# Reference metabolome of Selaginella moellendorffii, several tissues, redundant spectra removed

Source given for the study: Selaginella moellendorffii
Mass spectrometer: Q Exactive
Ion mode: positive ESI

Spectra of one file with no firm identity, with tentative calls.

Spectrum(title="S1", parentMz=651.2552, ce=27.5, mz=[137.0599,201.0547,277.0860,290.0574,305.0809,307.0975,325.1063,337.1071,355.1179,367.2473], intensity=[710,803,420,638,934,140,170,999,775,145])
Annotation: No annotation.

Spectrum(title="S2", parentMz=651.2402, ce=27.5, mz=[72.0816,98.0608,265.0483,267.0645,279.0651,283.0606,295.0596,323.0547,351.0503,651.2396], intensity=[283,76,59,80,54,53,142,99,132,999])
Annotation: Small ions: 98.0608 C5H8NO+.

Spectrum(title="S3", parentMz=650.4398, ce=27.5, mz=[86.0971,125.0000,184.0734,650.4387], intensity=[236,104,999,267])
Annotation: Probably PC 25:1;O, C33H65NO9P, as [M]+. (p = 0.70).
Fragment ions: 650.4387: C33H65NO9P+ precursor; 184.0734: C5H15NO4P+; 125.0000: C2H6O4P+; 86.0971: C5H12N+

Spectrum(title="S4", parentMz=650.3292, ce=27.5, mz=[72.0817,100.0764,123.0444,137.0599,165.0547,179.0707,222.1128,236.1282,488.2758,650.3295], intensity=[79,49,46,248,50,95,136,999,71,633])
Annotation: Ranked ion formulas (unconfirmed): C30H53NO12P+ (score 0.20, explains 85%); C32H48N3O11+ (score 0.13, explains 88%).

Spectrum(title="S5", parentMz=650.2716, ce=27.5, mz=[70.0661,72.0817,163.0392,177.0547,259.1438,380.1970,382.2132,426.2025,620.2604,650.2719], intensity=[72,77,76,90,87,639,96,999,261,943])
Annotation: Ranked ion formulas (unconfirmed): C34H40N3O10+ (score 0.11, explains 90%). Mass differences fit CH2O to 620.2604.

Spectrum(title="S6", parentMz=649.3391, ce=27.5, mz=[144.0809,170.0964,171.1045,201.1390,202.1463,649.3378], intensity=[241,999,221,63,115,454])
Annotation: Best ion formula, uncertain: C39H45N4O5+. (p = 0.73).
Fragment ions: 649.3378: C39H45N4O5+ precursor; 202.1463: C13H18N2+•; 201.1390: C13H17N2+; 171.1045: C12H13N+•; 170.0964: C12H12N+; 144.0809: C10H10N+

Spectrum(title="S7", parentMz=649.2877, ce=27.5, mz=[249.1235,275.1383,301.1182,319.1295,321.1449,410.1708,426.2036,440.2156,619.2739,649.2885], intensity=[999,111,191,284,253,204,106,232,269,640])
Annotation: Ranked ion formulas (unconfirmed): C34H41N4O9+ (score 0.16, explains 83%).

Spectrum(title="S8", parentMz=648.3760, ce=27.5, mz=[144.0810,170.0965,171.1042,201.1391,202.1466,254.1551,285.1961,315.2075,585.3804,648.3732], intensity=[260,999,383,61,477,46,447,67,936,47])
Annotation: Small ions: 170.0965 C12H12N+, 144.0810 C10H10N+.

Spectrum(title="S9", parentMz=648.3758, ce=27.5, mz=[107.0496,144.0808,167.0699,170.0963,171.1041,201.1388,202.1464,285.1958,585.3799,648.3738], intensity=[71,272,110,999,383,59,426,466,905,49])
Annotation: Small ions: 170.0963 C12H12N+, 144.0808 C10H10N+, 107.0496 C7H7O+.

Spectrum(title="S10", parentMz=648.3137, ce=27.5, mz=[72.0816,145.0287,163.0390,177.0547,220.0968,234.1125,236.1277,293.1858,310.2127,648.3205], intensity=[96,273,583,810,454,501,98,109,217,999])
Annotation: No confident match or formula.

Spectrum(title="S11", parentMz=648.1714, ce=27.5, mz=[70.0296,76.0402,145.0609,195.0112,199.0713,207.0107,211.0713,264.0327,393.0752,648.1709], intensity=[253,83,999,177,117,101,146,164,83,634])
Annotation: Small ions: 145.0609 C5H9N2O3+.

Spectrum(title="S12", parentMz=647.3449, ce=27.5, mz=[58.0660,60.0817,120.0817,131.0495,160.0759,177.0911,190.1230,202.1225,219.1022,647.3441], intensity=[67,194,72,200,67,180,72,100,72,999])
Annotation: Unassigned.

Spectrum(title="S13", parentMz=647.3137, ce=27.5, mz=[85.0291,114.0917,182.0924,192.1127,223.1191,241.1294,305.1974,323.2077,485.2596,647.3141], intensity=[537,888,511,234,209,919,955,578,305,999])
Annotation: Ranked ion formulas (unconfirmed): C28H47N4O13+ (score 0.10, explains 88%). Mass differences fit C12H20O10 to 323.2077. Small ions: 114.0917 C6H12NO+, 85.0291 C4H5O2+.

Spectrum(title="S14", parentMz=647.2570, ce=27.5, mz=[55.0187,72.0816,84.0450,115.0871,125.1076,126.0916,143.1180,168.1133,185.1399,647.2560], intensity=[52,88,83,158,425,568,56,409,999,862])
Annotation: Small ions: 168.1133 C8H14N3O+, 143.1180 C7H15N2O+, 126.0916 C7H12NO+, 125.1076 C7H13N2+, 115.0871 C5H11N2O+, 84.0450 C4H6NO+.

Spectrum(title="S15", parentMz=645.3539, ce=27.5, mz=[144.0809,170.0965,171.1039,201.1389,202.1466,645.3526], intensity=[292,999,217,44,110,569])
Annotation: Small ions: 170.0965 C12H12N+, 144.0809 C10H10N+.

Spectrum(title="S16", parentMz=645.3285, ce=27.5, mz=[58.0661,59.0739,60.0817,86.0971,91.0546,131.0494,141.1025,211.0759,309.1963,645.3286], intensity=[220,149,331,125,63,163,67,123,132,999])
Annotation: Best ion formula, uncertain: C36H45N4O7+. (p = 0.58).
Fragment ions: 645.3286: C36H45N4O7+ precursor; 309.1963: C20H25N2O+; 211.0759: C14H11O2+; 141.1025: C7H13N2O+; 131.0494: C9H7O+; 91.0546: C7H7+; 86.0971: C5H12N+; 60.0817: C3H10N+; 58.0661: C3H8N+

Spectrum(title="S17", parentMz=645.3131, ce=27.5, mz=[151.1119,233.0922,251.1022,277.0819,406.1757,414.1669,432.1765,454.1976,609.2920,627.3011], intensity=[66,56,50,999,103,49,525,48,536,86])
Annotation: Ranked ion formulas (unconfirmed): C32H45N4O10+ (score 0.34, explains 95%). Mass differences fit 2 H2O to 609.2920. Small ions: 151.1119 C10H15O+.

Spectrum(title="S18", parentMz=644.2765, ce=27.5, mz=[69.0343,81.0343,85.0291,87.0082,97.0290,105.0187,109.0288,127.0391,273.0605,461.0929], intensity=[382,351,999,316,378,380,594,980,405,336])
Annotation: Small ions: 127.0391 C6H7O3+, 109.0288 C6H5O2+, 105.0187 C3H5O4+, 97.0290 C5H5O2+, 87.0082 C3H3O3+, 85.0291 C4H5O2+.

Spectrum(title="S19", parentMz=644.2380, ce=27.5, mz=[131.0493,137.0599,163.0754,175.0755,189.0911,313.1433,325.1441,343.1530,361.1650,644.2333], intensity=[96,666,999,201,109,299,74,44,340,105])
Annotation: Ranked ion formulas (unconfirmed): C23H43NNaO18+ (score 0.13, explains 97%).

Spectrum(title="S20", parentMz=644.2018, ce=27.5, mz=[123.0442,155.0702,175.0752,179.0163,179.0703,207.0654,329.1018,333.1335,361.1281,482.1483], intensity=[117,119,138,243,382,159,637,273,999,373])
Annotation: Mass differences fit C6H10O5 to 482.1483. Small ions: 155.0702 C8H11O3+, 123.0442 C7H7O2+.

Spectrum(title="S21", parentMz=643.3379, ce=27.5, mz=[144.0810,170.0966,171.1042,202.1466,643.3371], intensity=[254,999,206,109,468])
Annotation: Ranked ion formulas (unconfirmed): C38H47N2O7+ (score 0.25, explains 75%). Small ions: 170.0966 C12H12N+, 144.0810 C10H10N+.

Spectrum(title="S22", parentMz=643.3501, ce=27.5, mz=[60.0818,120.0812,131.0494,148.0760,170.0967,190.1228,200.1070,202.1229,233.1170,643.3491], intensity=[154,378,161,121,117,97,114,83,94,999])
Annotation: Small ions: 170.0967 C12H12N+, 120.0812 C8H10N+.

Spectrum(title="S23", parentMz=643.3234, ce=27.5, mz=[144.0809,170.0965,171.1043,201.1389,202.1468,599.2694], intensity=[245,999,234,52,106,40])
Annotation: Ranked ion formulas (unconfirmed): C34H47N2O10+ (score 0.17, explains 86%). Small ions: 170.0965 C12H12N+, 144.0809 C10H10N+.

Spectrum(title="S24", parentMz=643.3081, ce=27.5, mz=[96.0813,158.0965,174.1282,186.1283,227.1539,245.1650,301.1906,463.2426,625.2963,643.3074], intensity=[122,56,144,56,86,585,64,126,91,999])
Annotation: Ranked ion formulas (unconfirmed): C30H47N2O13+ (score 0.80, explains 89%). Assuming C30H47N2O13+: fragment formulas: 625.2963 C30H45N2O12+, 301.1906 C18H25N2O2+, 245.1650 C15H21N2O+, 227.1539 C15H19N2+, 186.1283 C13H16N+, 174.1282 C12H16N+, 158.0965 C11H12N+, 96.0813 C6H10N+.

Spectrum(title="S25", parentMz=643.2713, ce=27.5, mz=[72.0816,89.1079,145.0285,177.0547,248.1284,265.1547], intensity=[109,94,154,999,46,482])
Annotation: Ranked ion formulas (unconfirmed): C29H43N2O14+ (score 0.16, explains 90%). Small ions: 89.1079 C4H13N2+.

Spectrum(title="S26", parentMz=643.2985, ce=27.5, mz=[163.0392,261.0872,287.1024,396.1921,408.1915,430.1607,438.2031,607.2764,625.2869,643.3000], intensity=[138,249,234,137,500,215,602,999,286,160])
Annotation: Ranked ion formulas (unconfirmed): C32H43N4O10+ (score 0.10, explains 88%).

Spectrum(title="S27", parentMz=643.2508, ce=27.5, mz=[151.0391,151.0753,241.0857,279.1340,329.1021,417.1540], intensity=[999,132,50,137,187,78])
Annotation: Ranked ion formulas (unconfirmed): C32H39N2O12+ (score 0.38, explains 97%).

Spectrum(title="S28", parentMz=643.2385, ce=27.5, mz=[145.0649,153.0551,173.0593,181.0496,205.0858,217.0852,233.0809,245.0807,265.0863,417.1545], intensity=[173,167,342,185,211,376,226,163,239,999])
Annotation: Best ion formula, uncertain: C33H39O13+. (p = 0.60).
Fragment ions: 417.1545: C22H25O8+; 265.0863: C17H13O3+; 245.0807: C14H13O4+; 233.0809: C13H13O4+; 205.0858: C12H13O3+; 181.0496: C9H9O4+; 173.0593: C11H9O2+; 153.0551: C8H9O3+; 145.0649: C10H9O+

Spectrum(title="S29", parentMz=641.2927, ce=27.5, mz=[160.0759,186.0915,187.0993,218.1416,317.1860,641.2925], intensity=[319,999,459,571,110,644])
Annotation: Ranked ion formulas (unconfirmed): C30H45N2O13+ (score 0.12, explains 97%). Mass differences fit C12H20O10 to 317.1860.

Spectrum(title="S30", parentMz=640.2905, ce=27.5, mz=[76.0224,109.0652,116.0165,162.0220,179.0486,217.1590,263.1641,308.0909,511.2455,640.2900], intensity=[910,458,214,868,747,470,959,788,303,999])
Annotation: Likely formula C30H45N3O10S ([M+H]+, ion C30H46N3O10S+). Class: Carboxylic acids and derivatives. (p = 0.79).
Candidates for C30H45N3O10S [M+H]+, with the chance of each: C=C1CCC2C(C)(CO)C(O)CCC2(C)C1CC(NC(CCC(=O)NC(CS)C(=O)NCC(=O)O)C(=O)O)C1=CCOC1=O, p=18%; something else, p=82%
Fragment ions: 640.2900: C30H46N3O10S+ precursor; 511.2455: C28H35N2O7+ (loss of C2H11NO3S); 308.0909: C10H18N3O6S+; 263.1641: C16H23O3+; 217.1590: C15H21O+; 162.0220: C5H8NO3S+; 116.0165: C4H6NOS+; 109.0652: C7H9O+; 76.0224: C2H6NS+
